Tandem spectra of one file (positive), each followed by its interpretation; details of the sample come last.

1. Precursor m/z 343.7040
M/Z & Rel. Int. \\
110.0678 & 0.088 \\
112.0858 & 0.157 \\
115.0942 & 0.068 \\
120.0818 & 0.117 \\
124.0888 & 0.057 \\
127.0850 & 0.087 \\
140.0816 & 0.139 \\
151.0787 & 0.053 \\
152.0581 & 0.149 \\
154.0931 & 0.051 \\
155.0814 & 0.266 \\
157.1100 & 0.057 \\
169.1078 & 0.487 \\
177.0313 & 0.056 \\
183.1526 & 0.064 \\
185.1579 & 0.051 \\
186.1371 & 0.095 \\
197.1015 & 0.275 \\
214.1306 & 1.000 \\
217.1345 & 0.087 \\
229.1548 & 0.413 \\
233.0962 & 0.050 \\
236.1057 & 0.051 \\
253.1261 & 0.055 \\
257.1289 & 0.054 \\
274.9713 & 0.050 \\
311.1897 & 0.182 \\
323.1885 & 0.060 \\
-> By mass alone: 140.0816 C6H10N3O+. It comes off at 268 s.

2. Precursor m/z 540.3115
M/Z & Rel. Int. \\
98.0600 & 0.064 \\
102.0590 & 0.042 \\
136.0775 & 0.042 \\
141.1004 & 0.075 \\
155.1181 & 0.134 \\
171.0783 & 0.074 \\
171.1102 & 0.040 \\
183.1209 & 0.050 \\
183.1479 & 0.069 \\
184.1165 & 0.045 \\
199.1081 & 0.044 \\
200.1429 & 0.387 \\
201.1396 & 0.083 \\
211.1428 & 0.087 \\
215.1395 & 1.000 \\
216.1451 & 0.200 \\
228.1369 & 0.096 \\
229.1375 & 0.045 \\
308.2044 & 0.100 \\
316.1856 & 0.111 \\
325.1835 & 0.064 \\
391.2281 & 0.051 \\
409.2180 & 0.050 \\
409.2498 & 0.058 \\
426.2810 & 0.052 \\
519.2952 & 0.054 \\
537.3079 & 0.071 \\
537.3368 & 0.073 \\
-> By mass alone: 155.1181 C8H15N2O+, 98.0600 C5H8NO+. It comes off at 275 s.

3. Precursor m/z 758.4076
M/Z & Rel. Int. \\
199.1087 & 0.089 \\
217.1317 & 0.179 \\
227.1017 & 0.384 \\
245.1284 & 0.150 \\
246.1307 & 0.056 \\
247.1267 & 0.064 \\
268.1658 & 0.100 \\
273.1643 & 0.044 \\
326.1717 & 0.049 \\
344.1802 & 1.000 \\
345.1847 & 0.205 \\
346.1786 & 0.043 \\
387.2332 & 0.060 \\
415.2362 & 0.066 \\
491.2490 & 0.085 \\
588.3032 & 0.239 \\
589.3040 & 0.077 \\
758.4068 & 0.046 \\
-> C37H56N7O10+; most likely C37H55N7O10 as [M+H]+. No structure assigned. Class: Carboxylic acids and derivatives. Confidence 0.87. It comes off at 283 s.
Peaks:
199.1087 C9H15N2O3+
227.1017 C10H15N2O4+
245.1284 C14H17N2O2+
268.1658 C13H22N3O3+
273.1643 C21H21+
491.2490 C24H35N4O7+
588.3032 C29H42N5O8+
758.4068 C37H56N7O10+ precursor
Structure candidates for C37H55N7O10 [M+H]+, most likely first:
CC(NC(=O)C(N)C(C)C)C(=O)N1CCCC1C(=O)NC(Cc1ccccc1)C(=O)N1CCCC1C(=O)NC(CCC(=O)O)C(=O)NC(C(=O)O)C(C)C (in silico) (0.22)
none of these (0.78)

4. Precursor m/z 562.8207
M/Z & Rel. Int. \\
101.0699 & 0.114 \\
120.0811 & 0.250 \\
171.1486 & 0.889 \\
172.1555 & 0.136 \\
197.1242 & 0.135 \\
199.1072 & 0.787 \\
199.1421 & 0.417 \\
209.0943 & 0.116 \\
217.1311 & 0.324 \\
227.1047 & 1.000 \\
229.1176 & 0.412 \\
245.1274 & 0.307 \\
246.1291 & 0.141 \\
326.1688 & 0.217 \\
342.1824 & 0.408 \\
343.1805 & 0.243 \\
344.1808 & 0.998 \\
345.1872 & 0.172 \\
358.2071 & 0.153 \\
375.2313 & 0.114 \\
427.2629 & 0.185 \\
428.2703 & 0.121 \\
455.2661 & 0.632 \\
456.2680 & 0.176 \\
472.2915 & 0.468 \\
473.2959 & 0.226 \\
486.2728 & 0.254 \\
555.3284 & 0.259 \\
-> By mass alone: 172.1555 C7H18N5+, 120.0811 C8H10N+. It comes off at 301 s.

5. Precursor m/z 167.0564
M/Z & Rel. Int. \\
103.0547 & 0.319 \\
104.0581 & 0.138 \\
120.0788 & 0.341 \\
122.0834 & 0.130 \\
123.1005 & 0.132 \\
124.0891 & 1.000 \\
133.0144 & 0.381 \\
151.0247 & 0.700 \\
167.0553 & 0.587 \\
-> Ion formula probably C6H7N4O2+. This spectrum alone may not be enough to confirm it. Some main peaks are unassigned, so the spectrum may be mixed. It comes off at 320 s.

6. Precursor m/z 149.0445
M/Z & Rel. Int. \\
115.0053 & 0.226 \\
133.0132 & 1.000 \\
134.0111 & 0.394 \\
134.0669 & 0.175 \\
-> C5H9O5+; most likely C5H8O5 as [M+H]+. No structure assigned. Confidence 0.71. It comes off at 322 s.
Peaks:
133.0132 C4H5O5+ (loss of CH4)

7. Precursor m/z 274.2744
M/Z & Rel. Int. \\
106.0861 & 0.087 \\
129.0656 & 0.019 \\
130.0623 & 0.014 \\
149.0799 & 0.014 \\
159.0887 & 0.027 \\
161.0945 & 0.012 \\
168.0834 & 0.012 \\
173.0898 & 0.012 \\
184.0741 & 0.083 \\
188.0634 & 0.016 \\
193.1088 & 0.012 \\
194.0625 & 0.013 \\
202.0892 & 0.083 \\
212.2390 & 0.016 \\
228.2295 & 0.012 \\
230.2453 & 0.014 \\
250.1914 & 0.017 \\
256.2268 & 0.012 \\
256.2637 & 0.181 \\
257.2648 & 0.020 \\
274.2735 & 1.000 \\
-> Precursor loses H2O to 256.2637. By mass alone: 106.0861 C4H12NO2+. It comes off at 366 s.

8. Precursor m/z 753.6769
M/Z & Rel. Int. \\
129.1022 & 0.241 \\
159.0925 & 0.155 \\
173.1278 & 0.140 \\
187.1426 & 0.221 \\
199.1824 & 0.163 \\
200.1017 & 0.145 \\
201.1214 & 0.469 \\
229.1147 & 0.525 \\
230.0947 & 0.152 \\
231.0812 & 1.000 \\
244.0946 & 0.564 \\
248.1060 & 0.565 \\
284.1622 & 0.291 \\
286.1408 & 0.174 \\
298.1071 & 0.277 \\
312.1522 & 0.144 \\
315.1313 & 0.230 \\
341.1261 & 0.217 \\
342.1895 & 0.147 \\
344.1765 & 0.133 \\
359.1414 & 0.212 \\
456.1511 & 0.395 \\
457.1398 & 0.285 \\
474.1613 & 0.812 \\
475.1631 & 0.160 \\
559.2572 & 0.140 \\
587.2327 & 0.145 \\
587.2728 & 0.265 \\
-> By mass alone: 129.1022 C6H13N2O+. It comes off at 429 s.

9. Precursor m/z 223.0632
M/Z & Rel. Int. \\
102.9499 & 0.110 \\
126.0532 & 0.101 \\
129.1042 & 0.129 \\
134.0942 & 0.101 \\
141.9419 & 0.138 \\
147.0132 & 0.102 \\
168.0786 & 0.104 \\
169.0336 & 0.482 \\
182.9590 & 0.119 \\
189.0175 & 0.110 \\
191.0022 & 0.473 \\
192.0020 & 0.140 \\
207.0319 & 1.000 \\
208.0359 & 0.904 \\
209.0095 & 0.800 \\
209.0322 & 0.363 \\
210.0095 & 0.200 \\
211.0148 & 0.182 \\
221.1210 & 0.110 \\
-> Likely metal adduct ion. Confidence 0.67. It comes off at 471 s.

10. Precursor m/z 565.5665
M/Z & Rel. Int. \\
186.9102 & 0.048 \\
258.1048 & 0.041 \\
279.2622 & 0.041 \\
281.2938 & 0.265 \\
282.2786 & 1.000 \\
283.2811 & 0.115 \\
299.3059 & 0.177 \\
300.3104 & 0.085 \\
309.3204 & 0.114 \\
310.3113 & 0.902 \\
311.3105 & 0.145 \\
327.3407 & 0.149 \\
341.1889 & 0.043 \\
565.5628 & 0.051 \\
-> Likely N-[2-(hexadecanoylamino)ethyl]octadecanamide, CCCCCCCCCCCCCCCCCC(=O)NCCNC(=O)CCCCCCCCCCCCCCC or a close isomer (C36H72N2O2, [M+H]+). Class: Fatty Acyls. Confidence 0.73. It comes off at 536 s.
Peaks:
281.2938 C18H37N2+
282.2786 C18H36NO+
299.3059 C18H39N2O+
310.3113 C20H40NO+
565.5628 C36H73N2O2+ precursor
Structure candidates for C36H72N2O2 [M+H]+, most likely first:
N-[2-(hexadecanoylamino)ethyl]octadecanamide, CCCCCCCCCCCCCCCCCC(=O)NCCNC(=O)CCCCCCCCCCCCCCC (0.73)
none of these (0.27)

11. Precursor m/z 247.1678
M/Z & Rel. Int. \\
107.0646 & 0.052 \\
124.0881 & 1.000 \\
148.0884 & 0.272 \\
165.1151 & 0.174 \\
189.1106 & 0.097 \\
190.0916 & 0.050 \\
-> Ion formula probably C12H19N6+. This spectrum alone may not be enough to confirm it. It comes off at 541 s.

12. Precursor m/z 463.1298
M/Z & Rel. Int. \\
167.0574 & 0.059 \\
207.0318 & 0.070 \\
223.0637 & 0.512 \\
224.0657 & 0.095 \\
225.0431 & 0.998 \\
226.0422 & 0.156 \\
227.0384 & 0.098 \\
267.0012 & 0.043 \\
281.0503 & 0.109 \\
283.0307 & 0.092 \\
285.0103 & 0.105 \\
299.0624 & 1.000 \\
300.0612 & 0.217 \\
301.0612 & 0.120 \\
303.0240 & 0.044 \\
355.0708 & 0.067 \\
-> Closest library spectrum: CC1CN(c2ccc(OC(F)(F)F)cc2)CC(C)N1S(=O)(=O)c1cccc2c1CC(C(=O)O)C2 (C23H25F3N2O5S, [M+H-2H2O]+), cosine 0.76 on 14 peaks; too weak to name it. It comes off at 550 s.

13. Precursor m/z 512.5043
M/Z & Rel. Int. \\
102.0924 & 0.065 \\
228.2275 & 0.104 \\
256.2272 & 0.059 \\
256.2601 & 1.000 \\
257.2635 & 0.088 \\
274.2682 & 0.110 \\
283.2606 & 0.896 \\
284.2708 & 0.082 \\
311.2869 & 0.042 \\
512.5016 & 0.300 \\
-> The ion is C32H66NO3+. A better scan would help confirm this. It comes off at 556 s.

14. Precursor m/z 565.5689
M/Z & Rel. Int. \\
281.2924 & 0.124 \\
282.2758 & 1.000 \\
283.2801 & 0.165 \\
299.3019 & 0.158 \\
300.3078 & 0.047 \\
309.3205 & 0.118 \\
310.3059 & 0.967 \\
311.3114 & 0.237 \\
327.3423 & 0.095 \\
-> Ion formula probably C36H73N2O2+. A better scan would help confirm this. Some main peaks are unassigned, so the spectrum may be mixed. It comes off at 562 s.

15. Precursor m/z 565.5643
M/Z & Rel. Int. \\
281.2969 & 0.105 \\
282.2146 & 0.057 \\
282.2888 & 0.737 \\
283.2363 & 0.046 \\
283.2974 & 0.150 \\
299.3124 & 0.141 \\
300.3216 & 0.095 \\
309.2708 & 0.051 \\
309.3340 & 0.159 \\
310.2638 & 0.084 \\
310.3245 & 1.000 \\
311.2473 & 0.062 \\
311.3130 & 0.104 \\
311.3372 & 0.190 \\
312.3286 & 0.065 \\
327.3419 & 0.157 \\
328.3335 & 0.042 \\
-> The ion is C36H73N2O2+. A better scan would help confirm this. Some main peaks are unassigned, so the spectrum may be mixed. It comes off at 563 s.

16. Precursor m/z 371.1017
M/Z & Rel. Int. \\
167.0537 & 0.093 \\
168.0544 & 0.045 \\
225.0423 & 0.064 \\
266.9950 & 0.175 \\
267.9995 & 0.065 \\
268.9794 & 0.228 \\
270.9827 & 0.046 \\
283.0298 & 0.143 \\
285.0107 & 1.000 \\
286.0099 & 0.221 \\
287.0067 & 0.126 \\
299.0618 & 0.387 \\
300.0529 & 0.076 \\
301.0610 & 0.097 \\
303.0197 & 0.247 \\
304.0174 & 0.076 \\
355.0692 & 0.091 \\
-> Likely siloxane background ion. Confidence 0.95. It comes off at 581 s.

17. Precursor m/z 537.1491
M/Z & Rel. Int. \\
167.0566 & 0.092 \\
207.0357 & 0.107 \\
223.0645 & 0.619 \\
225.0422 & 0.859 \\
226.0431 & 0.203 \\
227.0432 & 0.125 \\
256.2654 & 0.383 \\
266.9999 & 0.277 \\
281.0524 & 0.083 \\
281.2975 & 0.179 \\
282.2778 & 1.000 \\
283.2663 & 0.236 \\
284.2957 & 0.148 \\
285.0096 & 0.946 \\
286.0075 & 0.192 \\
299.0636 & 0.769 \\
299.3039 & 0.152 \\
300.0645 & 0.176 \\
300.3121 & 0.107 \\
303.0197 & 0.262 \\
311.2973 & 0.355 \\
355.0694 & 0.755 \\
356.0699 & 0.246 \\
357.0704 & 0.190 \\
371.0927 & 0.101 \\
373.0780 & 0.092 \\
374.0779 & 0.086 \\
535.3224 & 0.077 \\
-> Likely siloxane background ion. Confidence 0.95. It comes off at 581 s.

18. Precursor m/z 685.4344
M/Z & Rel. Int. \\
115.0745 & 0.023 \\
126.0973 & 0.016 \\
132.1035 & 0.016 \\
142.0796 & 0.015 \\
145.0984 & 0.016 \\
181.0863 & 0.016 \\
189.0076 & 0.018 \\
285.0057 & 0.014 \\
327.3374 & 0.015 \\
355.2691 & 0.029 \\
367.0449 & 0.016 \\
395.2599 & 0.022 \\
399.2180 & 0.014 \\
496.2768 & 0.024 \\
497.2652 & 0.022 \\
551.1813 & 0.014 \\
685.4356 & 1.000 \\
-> The ion is C42H63NaO4P+. This ion alone may not settle the call. It comes off at 581 s.

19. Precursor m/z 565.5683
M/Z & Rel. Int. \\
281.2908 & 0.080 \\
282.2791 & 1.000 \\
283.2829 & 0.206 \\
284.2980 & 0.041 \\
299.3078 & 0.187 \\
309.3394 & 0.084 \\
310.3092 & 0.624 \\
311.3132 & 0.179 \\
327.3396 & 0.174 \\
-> Tentatively N-[2-(hexadecanoylamino)ethyl]octadecanamide, CCCCCCCCCCCCCCCCCC(=O)NCCNC(=O)CCCCCCCCCCCCCCC or a related isomer (C36H72N2O2, [M+H]+). A better scan would help confirm this. Confidence 0.65. It comes off at 582 s.
Peaks:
282.2791 C18H36NO+
310.3092 C20H40NO+
Structure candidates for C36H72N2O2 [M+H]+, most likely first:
N-[2-(hexadecanoylamino)ethyl]octadecanamide, CCCCCCCCCCCCCCCCCC(=O)NCCNC(=O)CCCCCCCCCCCCCCC (0.65)
none of these (0.35)

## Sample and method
MS platform: maXis
Study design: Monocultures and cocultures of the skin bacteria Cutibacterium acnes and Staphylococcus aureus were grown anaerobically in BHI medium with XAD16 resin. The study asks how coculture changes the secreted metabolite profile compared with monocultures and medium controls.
Run type: blank
Method: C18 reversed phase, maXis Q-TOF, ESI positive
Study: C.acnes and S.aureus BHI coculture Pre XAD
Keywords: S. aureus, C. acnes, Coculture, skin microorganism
